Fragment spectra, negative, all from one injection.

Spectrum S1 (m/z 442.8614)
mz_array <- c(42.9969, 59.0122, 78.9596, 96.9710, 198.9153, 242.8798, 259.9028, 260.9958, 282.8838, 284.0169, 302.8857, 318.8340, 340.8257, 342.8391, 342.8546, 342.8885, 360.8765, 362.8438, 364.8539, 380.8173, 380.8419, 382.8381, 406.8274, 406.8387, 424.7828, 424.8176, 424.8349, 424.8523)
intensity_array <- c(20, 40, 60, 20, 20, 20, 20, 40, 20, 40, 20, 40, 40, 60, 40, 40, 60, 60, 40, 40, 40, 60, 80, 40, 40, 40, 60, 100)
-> Likely inorganic or metal-containing ion. Observed at 586 s.

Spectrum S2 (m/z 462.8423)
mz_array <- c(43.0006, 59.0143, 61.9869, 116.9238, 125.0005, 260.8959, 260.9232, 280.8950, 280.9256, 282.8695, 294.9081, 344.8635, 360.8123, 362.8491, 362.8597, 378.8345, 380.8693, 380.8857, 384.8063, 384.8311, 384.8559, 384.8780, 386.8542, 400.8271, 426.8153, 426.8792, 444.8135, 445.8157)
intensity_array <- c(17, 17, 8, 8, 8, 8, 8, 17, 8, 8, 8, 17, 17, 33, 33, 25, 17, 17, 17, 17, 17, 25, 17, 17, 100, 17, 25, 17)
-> Likely inorganic or metal-containing ion. The spectrum may be mixed. Observed at 587 s.

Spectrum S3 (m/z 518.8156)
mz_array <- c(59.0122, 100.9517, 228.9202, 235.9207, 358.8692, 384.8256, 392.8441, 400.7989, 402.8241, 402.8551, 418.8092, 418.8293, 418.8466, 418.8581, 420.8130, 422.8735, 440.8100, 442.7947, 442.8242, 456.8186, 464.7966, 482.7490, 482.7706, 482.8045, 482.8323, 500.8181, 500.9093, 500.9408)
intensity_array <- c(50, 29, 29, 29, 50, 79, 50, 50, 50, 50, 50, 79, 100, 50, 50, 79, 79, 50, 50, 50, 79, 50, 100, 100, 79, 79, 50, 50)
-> Likely inorganic or metal-containing ion. The spectrum may be mixed. Observed at 587 s.

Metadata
Organism or sample type: Homo sapiens
Mass spectrometer: ABI Sciex 6600 TripleTOF
Preparation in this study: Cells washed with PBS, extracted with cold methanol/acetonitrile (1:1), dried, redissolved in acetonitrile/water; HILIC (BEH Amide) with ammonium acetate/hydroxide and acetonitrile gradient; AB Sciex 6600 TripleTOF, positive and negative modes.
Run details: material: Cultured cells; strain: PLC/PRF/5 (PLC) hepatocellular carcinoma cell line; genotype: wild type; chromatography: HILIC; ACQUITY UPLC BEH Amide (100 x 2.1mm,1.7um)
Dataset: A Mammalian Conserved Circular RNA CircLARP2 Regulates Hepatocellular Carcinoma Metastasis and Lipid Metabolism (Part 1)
